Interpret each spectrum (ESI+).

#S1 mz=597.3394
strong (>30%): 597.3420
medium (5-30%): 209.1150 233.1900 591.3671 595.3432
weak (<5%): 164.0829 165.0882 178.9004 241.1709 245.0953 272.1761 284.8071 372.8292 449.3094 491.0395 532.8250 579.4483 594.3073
The ion is C30H54KO9+. This ion alone may not settle the call. tR 12.1 min.

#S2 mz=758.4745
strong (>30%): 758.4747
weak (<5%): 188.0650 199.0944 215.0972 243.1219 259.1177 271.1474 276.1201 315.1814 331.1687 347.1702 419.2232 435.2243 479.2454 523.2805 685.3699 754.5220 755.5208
The ion is C32H72NO18+. This ion alone may not settle the call. tR 12.3 min.

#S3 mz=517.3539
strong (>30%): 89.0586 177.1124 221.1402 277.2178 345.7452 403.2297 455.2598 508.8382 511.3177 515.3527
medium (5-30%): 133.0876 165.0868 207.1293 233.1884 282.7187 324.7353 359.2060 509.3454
Tentative composition C28H51O8+. What was isolated is the M+2 isotope of that ion. tR 12.3 min.

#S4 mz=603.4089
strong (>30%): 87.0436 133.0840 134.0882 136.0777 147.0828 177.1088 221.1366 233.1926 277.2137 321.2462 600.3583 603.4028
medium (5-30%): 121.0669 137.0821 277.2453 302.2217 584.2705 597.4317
Tentative composition C32H59O10+. This scan alone may not settle the call. Some main peaks are unassigned, so the spectrum may be mixed. tR 12.2 min.

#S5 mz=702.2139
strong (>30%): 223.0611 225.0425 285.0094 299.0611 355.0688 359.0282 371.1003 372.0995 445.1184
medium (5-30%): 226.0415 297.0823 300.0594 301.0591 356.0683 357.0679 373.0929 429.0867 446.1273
Reads as siloxane background ion. Confidence 0.95. tR 12.0 min.

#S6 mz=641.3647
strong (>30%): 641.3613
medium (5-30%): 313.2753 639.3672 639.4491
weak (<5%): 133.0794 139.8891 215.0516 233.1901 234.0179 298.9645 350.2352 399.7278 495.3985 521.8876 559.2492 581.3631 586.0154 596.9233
The ion is C32H58KO10+. This ion alone may not settle the call. tR 12.0 min.

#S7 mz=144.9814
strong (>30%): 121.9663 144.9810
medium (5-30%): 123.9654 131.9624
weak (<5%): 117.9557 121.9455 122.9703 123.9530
Reads as inorganic or metal-containing ion. Confidence 0.80. tR 12.2 min.

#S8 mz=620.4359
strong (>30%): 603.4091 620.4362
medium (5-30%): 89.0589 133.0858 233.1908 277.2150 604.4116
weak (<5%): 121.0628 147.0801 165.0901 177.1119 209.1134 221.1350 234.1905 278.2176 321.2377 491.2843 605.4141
Fragment formulas: 603.4091 C32H59O10+, 133.0858 C6H13O3+. Tentatively Igepal CA, CC(C)(C)CC(C)(C)c1ccc(OCCOCCOCCOCCOCCOCCOCCOCCOCCO)cc1 (C32H58O10, [M+NH4]+). Likely class: Benzene and substituted derivatives. Confidence 0.59. tR 12.0 min.
Possible structures for C32H58O10 [M+NH4]+ (probability): Igepal CA, CC(C)(C)CC(C)(C)c1ccc(OCCOCCOCCOCCOCCOCCOCCOCCOCCO)cc1 0.59; CCCCCCCCc1ccc(OCCOCCOCCOCCOCCOCCOCCOCCOCCO)cc1 0.13; none of these 0.28

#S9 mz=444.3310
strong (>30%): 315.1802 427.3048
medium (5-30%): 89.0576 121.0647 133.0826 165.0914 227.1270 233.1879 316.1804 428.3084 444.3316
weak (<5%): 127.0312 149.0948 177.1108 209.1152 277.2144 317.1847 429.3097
Fragment formulas: 427.3048 C24H43O6+, 315.1802 C16H27O6+. [M+NH4]+ of C24H42O6, probably CC(C)(C)CC(C)(C)c1ccc(OCCOCCOCCOCCOCCO)cc1. Likely class: Benzene and substituted derivatives. Confidence 0.74. tR 12.1 min.
Possible structures for C24H42O6 [M+NH4]+ (probability): CC(C)(C)CC(C)(C)c1ccc(OCCOCCOCCOCCOCCO)cc1 0.74; CCCCCC(C)(C)c1ccc(OCCOCCOCCOCCOCCO)cc1 0.05; none of these 0.21

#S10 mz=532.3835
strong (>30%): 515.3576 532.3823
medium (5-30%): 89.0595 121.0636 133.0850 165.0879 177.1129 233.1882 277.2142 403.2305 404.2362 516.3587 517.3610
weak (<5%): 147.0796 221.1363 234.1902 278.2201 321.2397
[M+NH4]+ of C28H50O8, probably CC(C)(C)CC(C)(C)c1ccc(OCCOCCOCCOCCOCCOCCOCCO)cc1. Likely class: Benzene and substituted derivatives. Confidence 0.76. tR 12.0 min.
Possible structures for C28H50O8 [M+NH4]+ (probability): CC(C)(C)CC(C)(C)c1ccc(OCCOCCOCCOCCOCCOCCOCCO)cc1 0.76; CCCCCC(C)(C)c1ccc(OCCOCCOCCOCCOCCOCCOCCO)cc1 0.04; none of these 0.20

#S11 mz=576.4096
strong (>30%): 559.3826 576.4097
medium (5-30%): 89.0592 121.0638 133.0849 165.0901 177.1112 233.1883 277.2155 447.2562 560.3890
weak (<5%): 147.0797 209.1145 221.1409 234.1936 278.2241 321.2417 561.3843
Fragment formulas: 559.3826 C30H55O9+, 277.2155 C18H29O2+, 233.1883 C16H25O+, 133.0849 C6H13O3+. [M+NH4]+ of C30H54O9, probably Anapoe-X-114, CC(C)(C)CC(C)(C)c1ccc(OCCOCCOCCOCCOCCOCCOCCOCCO)cc1. Likely class: Benzene and substituted derivatives. Confidence 0.74. tR 12.0 min.
Possible structures for C30H54O9 [M+NH4]+ (probability): Anapoe-X-114, CC(C)(C)CC(C)(C)c1ccc(OCCOCCOCCOCCOCCOCCOCCOCCO)cc1 0.74; CCCCCCCCc1ccc(OCCOCCOCCOCCOCCOCCOCCOCCO)cc1 0.04; none of these 0.22

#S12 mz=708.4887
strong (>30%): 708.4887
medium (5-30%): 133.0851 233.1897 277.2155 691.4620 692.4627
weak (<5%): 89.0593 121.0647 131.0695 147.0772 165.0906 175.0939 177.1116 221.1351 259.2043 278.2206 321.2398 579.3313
Fragment formulas: 691.4620 C36H67O12+, 233.1897 C16H25O+, 133.0851 C6H13O3+. Tentatively Octoxynol-11, CC(C)(C)CC(C)(C)c1ccc(OCCOCCOCCOCCOCCOCCOCCOCCOCCOCCOCCO)cc1 (C36H66O12, [M+NH4]+). Confidence 0.52. tR 12.5 min.
Possible structures for C36H66O12 [M+NH4]+ (probability): Octoxynol-11, CC(C)(C)CC(C)(C)c1ccc(OCCOCCOCCOCCOCCOCCOCCOCCOCCOCCOCCO)cc1 0.52; CCCCCCCCc1ccc(OCCOCCOCCOCCOCCOCCOCCOCCOCCOCCOCCO)cc1 0.11; none of these 0.37

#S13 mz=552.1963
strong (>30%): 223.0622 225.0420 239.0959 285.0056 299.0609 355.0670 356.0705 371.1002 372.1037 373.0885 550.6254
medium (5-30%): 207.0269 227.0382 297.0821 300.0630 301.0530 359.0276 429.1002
Reads as siloxane background ion. This scan alone may not settle the call. Confidence 0.93. tR 12.4 min.

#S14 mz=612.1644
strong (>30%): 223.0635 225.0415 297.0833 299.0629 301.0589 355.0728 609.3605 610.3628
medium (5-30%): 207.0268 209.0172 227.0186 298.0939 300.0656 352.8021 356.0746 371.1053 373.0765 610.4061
Reads as siloxane background ion. Confidence 0.95. tR 12.4 min.

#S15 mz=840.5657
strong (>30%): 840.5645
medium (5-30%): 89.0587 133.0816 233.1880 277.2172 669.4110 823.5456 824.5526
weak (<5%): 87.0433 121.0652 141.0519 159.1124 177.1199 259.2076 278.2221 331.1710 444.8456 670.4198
Tentative composition C42H82NO15+. Confidence 0.58. tR 12.2 min.
Possible structures for C42H78O15 [M+NH4]+ (probability): CCCCCCCCc1ccc(OCCOCCOCCOCCOCCOCCOCCOCCOCCOCCOCCOCCOCCOCCO)cc1 0.05; Triton X-100.14, CC(C)(C)CC(C)(C)c1ccc(OCCOCCOCCOCCOCCOCCOCCOCCOCCOCCOCCOCCOCCOCCO)cc1 0.05; none of these 0.90

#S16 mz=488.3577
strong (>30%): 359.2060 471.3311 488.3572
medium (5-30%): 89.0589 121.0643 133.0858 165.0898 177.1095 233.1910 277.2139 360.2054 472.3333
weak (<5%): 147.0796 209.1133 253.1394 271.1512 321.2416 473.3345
Assigned ions: 471.3311 C26H47O7+, 359.2060 C18H31O7+, 233.1910 C16H25O+, 165.0898 C10H13O2+. [M+NH4]+ of C26H46O7, probably CC(C)(C)CC(C)(C)c1ccc(OCCOCCOCCOCCOCCOCCO)cc1. Likely class: Benzene and substituted derivatives. Confidence 0.76. tR 12.1 min.
Possible structures for C26H46O7 [M+NH4]+ (probability): CC(C)(C)CC(C)(C)c1ccc(OCCOCCOCCOCCOCCOCCO)cc1 0.76; none of these 0.24

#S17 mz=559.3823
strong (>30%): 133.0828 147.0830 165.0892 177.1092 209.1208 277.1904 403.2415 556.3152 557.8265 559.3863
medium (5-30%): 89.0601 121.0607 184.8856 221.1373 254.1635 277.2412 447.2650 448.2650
Tentative composition C30H55O9+. This scan alone may not settle the call. Some main peaks are unassigned, so the spectrum may be mixed. tR 12.5 min.

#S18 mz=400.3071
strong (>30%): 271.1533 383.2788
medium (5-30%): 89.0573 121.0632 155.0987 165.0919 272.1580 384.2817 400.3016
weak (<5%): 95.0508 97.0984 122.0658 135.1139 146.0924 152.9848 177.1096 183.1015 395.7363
Tentatively Triton X-45(n=4), CC(C)(C)CC(C)(C)c1ccc(OCCOCCOCCOCCO)cc1 (C22H38O5, [M+NH4]+). Likely class: Benzene and substituted derivatives. This scan alone may not settle the call. Confidence 0.65. tR 12.1 min.
Possible structures for C22H38O5 [M+NH4]+ (probability): Triton X-45(n=4), CC(C)(C)CC(C)(C)c1ccc(OCCOCCOCCOCCO)cc1 0.65; none of these 0.35

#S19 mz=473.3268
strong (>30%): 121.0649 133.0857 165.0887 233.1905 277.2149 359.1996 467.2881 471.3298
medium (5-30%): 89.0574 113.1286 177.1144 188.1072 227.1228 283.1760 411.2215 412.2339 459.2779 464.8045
Tentative composition C26H47O7+. What was isolated is the M+2 isotope of that ion. tR 12.4 min.

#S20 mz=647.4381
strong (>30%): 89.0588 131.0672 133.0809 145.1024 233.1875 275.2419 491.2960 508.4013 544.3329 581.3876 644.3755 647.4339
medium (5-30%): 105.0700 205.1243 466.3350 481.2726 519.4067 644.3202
Tentative composition C34H63O11+. This scan alone may not settle the call. tR 12.4 min.

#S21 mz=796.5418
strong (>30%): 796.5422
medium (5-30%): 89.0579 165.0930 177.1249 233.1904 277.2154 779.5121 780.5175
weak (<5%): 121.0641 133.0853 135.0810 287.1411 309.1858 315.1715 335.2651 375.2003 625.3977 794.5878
Tentatively Triton X-100.13, CC(C)(C)CC(C)(C)c1ccc(OCCOCCOCCOCCOCCOCCOCCOCCOCCOCCOCCOCCOCCO)cc1 or a related isomer (C40H74O14, [M+NH4]+). This scan alone may not settle the call. Confidence 0.51. tR 12.1 min.
Possible structures for C40H74O14 [M+NH4]+ (probability): Triton X-100.13, CC(C)(C)CC(C)(C)c1ccc(OCCOCCOCCOCCOCCOCCOCCOCCOCCOCCOCCOCCOCCO)cc1 0.30; CCCCCCCCc1ccc(OCCOCCOCCOCCOCCOCCOCCOCCOCCOCCOCCOCCOCCO)cc1 0.12; none of these 0.58

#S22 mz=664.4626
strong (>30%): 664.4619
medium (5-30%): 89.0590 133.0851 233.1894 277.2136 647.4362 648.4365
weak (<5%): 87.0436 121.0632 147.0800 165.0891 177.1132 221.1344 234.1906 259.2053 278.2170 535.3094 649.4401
Fragments: 647.4362 C34H63O11+, 233.1894 C16H25O+, 133.0851 C6H13O3+, 89.0590 C4H9O2+. Tentatively Oxtoxynol-10, CC(C)(C)CC(C)(C)c1ccc(OCCOCCOCCOCCOCCOCCOCCOCCOCCOCCO)cc1 (C34H62O11, [M+NH4]+). Likely class: Benzene and substituted derivatives. Confidence 0.59. tR 12.0 min.
Possible structures for C34H62O11 [M+NH4]+ (probability): Oxtoxynol-10, CC(C)(C)CC(C)(C)c1ccc(OCCOCCOCCOCCOCCOCCOCCOCCOCCOCCO)cc1 0.59; CCCCCCCCc1ccc(OCCOCCOCCOCCOCCOCCOCCOCCOCCOCCO)cc1 0.10; CCCCCC(C)(C)c1ccc(OCCOCCOCCOCCOCCOCCOCCOCCOCCOCCO)cc1 0.04; none of these 0.27

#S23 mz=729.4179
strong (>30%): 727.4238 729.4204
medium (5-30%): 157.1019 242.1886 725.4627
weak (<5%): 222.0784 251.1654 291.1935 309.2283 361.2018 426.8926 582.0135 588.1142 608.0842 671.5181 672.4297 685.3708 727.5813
The ion is C36H66KO12+. This ion alone may not settle the call. tR 12.1 min.

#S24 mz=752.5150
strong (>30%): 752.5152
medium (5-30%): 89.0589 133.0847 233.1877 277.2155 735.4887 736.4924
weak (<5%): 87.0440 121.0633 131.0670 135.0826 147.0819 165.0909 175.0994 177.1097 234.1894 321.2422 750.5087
Tentatively CC(C)(C)CC(C)(C)c1ccc(OCCOCCOCCOCCOCCOCCOCCOCCOCCOCCOCCOCCO)cc1 or a related isomer (C38H70O13, [M+NH4]+). Confidence 0.52. tR 12.0 min.
Possible structures for C38H70O13 [M+NH4]+ (probability): CC(C)(C)CC(C)(C)c1ccc(OCCOCCOCCOCCOCCOCCOCCOCCOCCOCCOCCOCCO)cc1 0.47; CCCCCCCCc1ccc(OCCOCCOCCOCCOCCOCCOCCOCCOCCOCCOCCOCCO)cc1 0.12; none of these 0.41

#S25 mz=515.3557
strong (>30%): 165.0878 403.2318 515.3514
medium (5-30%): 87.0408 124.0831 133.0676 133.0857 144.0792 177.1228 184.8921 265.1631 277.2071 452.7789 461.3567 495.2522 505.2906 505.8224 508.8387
Tentative composition C28H51O8+. This scan alone may not settle the call. Some main peaks are unassigned, so the spectrum may be mixed. tR 12.2 min.

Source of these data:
Species: Citrus sinensis
Mass spectrometer: maXis 4G
Extract: ethanol (100%)
Material: leaf
Project: UCR citrus Bridal Sachet 3D leaf mapping
Accession: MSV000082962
